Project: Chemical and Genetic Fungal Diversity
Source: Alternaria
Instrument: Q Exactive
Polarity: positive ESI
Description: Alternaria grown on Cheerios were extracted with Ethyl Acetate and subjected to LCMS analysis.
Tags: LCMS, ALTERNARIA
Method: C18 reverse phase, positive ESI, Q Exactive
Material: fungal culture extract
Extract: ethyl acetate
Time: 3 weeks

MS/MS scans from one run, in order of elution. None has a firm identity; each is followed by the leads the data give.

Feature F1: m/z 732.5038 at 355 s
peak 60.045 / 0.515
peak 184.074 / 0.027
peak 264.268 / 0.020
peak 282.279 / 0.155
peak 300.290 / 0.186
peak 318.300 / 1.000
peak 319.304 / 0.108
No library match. Formula candidates: C42H70NO9+ (score 0.68, explains 87%). The first would be C42H69NO9 as [M+H]+. If C42H70NO9+: fragments: 318.300 C18H40NO3+, 300.290 C18H38NO2+, 282.279 C18H36NO+, 60.045 C2H6NO+.

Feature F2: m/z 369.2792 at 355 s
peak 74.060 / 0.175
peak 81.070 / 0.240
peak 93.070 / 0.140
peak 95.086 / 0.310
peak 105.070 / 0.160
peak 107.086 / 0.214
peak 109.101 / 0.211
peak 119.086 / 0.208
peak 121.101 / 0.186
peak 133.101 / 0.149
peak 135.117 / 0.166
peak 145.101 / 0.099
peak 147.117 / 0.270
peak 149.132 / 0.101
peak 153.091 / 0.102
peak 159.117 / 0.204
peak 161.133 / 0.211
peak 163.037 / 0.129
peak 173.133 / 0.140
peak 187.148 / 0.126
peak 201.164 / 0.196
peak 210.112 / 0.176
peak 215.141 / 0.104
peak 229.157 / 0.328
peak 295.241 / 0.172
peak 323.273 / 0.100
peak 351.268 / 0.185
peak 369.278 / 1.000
Ion formula C25H37O2+; adduct and structure open.
Assigned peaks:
81.070 = C6H9+
93.070 = C7H9+
95.086 = C7H11+
105.070 = C8H9+
107.086 = C8H11+
109.101 = C8H13+
119.086 = C9H11+
121.101 = C9H13+
133.101 = C10H13+
135.117 = C10H15+
145.101 = C11H13+
147.117 = C11H15+
149.132 = C11H17+
153.091 = C9H13O2+
159.117 = C12H15+
161.133 = C12H17+
173.133 = C13H17+
187.148 = C14H19+
201.164 = C15H21+
295.241 = C22H31+ (loss of C3H6O2)
323.273 = C24H35+ (loss of CH2O2)
351.268 = C25H35O+ (loss of H2O)
369.278 = C25H37O2+ precursor

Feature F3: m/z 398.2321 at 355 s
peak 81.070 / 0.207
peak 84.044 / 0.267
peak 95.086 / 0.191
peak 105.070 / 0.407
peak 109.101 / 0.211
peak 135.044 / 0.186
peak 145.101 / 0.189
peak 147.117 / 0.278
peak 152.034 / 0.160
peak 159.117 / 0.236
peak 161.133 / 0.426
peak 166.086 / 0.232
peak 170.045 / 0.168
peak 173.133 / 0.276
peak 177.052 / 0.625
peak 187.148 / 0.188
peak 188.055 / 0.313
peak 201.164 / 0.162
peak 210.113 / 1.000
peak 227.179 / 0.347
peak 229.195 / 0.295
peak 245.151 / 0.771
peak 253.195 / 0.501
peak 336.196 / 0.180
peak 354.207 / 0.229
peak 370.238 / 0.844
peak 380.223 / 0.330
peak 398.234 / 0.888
Likely formula C24H31NO4 ([M+H]+, ion C24H32NO4+).
Assigned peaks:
81.070 = C6H9+
84.044 = C4H6NO+
95.086 = C7H11+
105.070 = C8H9+
109.101 = C8H13+
135.044 = C8H7O2+
145.101 = C11H13+
147.117 = C11H15+
152.034 = C7H6NO3+
159.117 = C12H15+
161.133 = C12H17+
166.086 = C9H12NO2+
170.045 = C7H8NO4+
173.133 = C13H17+
187.148 = C14H19+
201.164 = C15H21+
210.113 = C11H16NO3+
227.179 = C17H23+
229.195 = C17H25+
253.195 = C19H25+
336.196 = C22H26NO2+ (loss of C2H6O2)
354.207 = C22H28NO3+ (loss of C2H4O)
370.238 = C23H32NO3+ (loss of CO)
380.223 = C24H30NO3+ (loss of H2O)
398.234 = C24H32NO4+ precursor
Ranked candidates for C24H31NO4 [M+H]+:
CC=CC=CC1C=CC2CC(C)C=CC2C1(C)C(O)=C1C(=O)NC(C(C)O)C1=O (in silico), p=6%
Altercrasin E, CC=CC1C=C2C=CC3CC(C)CCC3C2(C)C(=O)C12C(=O)NC(C(C)O)C2=O, p=6%
something else, p=88%

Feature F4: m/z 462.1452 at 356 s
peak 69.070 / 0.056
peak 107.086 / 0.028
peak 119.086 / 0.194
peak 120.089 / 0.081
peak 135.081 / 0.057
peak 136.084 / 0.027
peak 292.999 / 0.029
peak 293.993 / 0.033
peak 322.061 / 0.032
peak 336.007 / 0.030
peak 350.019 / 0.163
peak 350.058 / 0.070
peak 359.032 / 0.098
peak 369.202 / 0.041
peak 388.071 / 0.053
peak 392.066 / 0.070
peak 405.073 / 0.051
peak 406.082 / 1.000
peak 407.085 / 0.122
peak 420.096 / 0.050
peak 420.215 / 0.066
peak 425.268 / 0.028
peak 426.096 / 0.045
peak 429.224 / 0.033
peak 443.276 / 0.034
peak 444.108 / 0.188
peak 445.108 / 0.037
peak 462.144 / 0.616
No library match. Formula: undetermined. Mass differences fit C4H8 to 406.082. Low-mass fragments fit 135.081 C9H11O+, 119.086 C9H11+, 69.070 C5H9+.

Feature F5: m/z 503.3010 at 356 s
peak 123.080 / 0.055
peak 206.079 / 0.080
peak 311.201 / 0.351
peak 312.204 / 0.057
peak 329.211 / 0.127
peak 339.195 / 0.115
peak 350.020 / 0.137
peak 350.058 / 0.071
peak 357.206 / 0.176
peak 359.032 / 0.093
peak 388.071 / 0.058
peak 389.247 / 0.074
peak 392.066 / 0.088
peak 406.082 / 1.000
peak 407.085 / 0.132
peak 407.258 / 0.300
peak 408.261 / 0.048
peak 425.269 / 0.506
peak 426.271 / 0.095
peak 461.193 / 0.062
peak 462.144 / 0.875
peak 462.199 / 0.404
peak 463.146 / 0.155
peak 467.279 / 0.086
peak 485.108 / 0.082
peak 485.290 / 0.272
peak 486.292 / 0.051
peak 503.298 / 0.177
Likely formula C29H42O7 ([M+H]+, ion C29H43O7+). Some main peaks are unassigned, so the spectrum may be mixed.

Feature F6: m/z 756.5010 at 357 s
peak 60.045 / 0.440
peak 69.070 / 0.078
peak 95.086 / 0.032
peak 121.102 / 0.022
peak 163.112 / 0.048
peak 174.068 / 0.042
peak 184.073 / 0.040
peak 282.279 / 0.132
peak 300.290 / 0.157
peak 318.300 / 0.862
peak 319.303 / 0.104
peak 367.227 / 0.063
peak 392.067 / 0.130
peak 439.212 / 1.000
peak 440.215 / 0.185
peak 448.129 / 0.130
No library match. Formula: undetermined. Low-mass fragments fit 69.070 C5H9+, 60.045 C2H6NO+.

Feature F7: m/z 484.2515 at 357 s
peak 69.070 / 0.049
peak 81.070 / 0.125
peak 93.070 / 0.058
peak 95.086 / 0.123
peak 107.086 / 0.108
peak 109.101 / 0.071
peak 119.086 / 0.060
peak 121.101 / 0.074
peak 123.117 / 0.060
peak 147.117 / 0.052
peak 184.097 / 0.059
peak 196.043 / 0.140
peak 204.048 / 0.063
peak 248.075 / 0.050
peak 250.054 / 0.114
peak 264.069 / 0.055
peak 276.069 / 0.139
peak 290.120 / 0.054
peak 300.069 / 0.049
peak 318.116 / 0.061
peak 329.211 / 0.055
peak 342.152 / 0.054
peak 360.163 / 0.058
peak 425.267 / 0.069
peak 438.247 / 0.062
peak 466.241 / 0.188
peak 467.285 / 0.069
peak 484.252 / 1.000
Ion formula probably C28H38NO4S+.
Assigned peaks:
69.070 = C5H9+
81.070 = C6H9+
93.070 = C7H9+
95.086 = C7H11+
107.086 = C8H11+
109.101 = C8H13+
119.086 = C9H11+
121.101 = C9H13+
123.117 = C9H15+
147.117 = C11H15+
184.097 = C9H14NO3+
196.043 = C9H10NO2S+
204.048 = C11H10NOS+
248.075 = C13H14NO2S+
250.054 = C12H12NO3S+
264.069 = C13H14NO3S+
276.069 = C14H14NO3S+
290.120 = C16H20NO2S+
300.069 = C16H14NO3S+
318.116 = C17H20NO3S+
329.211 = C21H29O3+
342.152 = C20H24NO2S+
360.163 = C20H26NO3S+
438.247 = C27H36NO2S+ (loss of CH2O2)
466.241 = C28H36NO3S+ (loss of H2O)
484.252 = C28H38NO4S+ precursor

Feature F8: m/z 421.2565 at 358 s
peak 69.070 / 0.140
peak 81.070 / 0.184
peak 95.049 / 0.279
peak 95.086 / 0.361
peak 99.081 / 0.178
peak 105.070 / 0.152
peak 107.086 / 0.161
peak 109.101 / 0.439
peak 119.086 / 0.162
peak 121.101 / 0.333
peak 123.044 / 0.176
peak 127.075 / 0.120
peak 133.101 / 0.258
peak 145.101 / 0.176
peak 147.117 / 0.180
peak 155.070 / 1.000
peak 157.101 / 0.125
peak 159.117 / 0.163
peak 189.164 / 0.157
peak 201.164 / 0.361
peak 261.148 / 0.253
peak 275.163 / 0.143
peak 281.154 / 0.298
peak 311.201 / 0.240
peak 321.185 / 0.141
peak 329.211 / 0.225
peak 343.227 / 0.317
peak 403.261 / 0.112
Ion formula probably C22H38NaO6+. Another ion of the same compound would help confirm this.
Assigned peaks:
69.070 = C5H9+
81.070 = C6H9+
95.049 = C6H7O+
95.086 = C7H11+
99.081 = C6H11O+
105.070 = C8H9+
107.086 = C8H11+
109.101 = C8H13+
119.086 = C9H11+
121.101 = C9H13+
123.044 = C7H7O2+
127.075 = C7H11O2+
133.101 = C10H13+
145.101 = C11H13+
147.117 = C11H15+
155.070 = C8H11O3+
157.101 = C12H13+
159.117 = C12H15+
189.164 = C14H21+
201.164 = C15H21+
311.201 = C21H27O2+
329.211 = C21H29O3+ (loss of CH9NaO3)
343.227 = C22H31O3+ (loss of H7NaO3)

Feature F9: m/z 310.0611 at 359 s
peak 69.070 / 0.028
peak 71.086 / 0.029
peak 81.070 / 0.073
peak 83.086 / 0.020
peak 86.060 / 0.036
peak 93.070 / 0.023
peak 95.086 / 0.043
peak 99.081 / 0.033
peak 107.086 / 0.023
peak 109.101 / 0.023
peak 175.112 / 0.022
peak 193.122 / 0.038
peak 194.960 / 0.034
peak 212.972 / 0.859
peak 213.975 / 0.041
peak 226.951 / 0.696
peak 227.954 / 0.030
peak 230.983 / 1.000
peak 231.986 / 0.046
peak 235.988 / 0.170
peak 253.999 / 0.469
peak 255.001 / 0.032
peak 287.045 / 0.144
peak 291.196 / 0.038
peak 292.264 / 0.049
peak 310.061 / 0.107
Reads as inorganic or metal-containing ion.

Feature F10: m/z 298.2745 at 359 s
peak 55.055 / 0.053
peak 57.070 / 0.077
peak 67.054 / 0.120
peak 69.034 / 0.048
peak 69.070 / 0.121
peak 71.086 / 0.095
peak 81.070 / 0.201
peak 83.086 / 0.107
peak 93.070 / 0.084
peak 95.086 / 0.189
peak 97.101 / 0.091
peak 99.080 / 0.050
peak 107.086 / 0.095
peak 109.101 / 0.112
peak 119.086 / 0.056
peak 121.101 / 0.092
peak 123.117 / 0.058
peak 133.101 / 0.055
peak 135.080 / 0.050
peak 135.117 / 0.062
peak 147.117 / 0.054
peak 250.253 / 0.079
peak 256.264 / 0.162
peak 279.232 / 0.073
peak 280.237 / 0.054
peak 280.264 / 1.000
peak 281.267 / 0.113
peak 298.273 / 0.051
Likely formula C18H35NO2 ([M+H]+, ion C18H36NO2+).
Assigned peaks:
55.055 = C4H7+
57.070 = C4H9+
67.054 = C5H7+
69.034 = C4H5O+
69.070 = C5H9+
71.086 = C5H11+
81.070 = C6H9+
83.086 = C6H11+
93.070 = C7H9+
95.086 = C7H11+
97.101 = C7H13+
99.080 = C6H11O+
107.086 = C8H11+
109.101 = C8H13+
119.086 = C9H11+
121.101 = C9H13+
123.117 = C9H15+
133.101 = C10H13+
135.080 = C9H11O+
135.117 = C10H15+
147.117 = C11H15+
250.253 = C17H32N+ (loss of CH4O2)
256.264 = C16H34NO+ (loss of C2H2O)
280.264 = C18H34NO+ (loss of H2O)
298.273 = C18H36NO2+ precursor

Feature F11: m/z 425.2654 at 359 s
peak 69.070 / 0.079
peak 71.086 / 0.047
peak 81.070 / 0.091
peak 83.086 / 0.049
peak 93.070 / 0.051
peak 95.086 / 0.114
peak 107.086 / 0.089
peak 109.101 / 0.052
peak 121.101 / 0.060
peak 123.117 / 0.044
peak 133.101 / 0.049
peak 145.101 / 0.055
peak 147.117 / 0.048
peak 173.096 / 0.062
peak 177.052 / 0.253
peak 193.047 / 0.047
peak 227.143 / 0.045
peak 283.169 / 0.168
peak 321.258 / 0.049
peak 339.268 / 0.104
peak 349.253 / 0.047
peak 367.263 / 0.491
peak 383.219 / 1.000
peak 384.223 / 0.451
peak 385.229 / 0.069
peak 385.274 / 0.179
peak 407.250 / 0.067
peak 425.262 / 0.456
Likely formula C25H38O4 ([M+Na]+, ion C25H38NaO4+). A better scan would help confirm this.
Assigned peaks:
69.070 = C5H9+
71.086 = C5H11+
81.070 = C6H9+
83.086 = C6H11+
93.070 = C7H9+
95.086 = C7H11+
107.086 = C8H11+
109.101 = C8H13+
121.101 = C9H13+
123.117 = C9H15+
133.101 = C10H13+
145.101 = C11H13+
147.117 = C11H15+
173.096 = C12H13O+
177.052 = C8H10NaO3+
193.047 = C8H10NaO4+
227.143 = C16H19O+
283.169 = C19H23O2+
321.258 = C24H33+
339.268 = C24H35O+ (loss of CH3NaO3)
349.253 = C25H33O+ (loss of H5NaO3)
367.263 = C25H35O2+ (loss of H3NaO2)
383.219 = C22H32NaO4+ (loss of C3H6)
385.274 = C25H37O3+ (loss of HNaO)
425.262 = C25H38NaO4+ precursor
Ranked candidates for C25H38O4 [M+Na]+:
Oxprenoate, CCCC1CC2=CC(=O)CCC2(C)C2CCC3(C)C(CCC3(O)CCC(=O)O)C12, p=16%
CC(C)=CC1CC(C)C2(CCC3(C)CC4C5C(=CCC32)COC5(O)CC4(C)O)O1, p=9%
Drophiobolin A, CC1=CC(=O)C2C(C=O)=CCC3C(C)(CCC3(O)C(C)CCCC(C)(C)O)CC12, p=6%
CC(C)=CC1CC(C)C2(CCC3(C)CC4C5C(=CCC32)C(O)OC5CC4(C)O)O1, p=5%
something else, p=64%

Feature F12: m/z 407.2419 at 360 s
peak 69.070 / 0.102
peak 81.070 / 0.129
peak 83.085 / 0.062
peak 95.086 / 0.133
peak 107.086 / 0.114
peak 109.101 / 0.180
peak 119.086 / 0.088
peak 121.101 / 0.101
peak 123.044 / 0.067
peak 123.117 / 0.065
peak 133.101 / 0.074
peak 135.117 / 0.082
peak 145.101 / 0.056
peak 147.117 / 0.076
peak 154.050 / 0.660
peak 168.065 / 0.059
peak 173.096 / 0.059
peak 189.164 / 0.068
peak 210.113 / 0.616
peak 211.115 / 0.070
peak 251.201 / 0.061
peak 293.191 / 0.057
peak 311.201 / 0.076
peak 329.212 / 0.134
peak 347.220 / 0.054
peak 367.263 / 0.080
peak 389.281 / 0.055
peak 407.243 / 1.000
Ion formula probably C23H35O6+. A better scan would help confirm this.

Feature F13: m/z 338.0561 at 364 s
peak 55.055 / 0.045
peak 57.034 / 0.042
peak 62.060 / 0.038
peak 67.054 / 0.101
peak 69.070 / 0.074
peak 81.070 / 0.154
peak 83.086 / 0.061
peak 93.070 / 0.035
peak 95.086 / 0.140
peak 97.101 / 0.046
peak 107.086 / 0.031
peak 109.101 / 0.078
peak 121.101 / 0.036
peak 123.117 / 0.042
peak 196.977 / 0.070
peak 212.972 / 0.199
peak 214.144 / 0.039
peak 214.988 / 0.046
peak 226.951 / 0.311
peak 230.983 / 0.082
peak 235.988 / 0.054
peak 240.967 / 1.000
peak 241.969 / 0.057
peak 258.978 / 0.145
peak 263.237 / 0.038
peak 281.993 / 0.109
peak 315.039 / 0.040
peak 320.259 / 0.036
Reads as inorganic or metal-containing ion. A better scan would help confirm this.

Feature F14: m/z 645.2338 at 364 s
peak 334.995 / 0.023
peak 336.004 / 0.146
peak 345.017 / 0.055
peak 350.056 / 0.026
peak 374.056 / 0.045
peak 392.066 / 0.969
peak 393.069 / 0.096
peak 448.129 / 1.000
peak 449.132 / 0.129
Ion formula probably C33H39O13+. The selected precursor is its M+2 isotope peak.

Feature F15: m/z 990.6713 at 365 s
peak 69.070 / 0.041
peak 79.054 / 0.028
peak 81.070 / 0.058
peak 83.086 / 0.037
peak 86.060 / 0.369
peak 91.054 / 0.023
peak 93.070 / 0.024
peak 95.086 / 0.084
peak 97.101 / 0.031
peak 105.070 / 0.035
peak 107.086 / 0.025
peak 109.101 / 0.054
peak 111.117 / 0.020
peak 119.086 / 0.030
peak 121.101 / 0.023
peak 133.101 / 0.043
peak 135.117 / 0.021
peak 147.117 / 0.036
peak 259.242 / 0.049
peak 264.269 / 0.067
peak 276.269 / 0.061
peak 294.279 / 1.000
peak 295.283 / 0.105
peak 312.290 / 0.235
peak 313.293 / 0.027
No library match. Formula: undetermined. Low-mass fragments fit 109.101 C8H13+, 95.086 C7H11+, 86.060 C4H8NO+, 81.070 C6H9+.
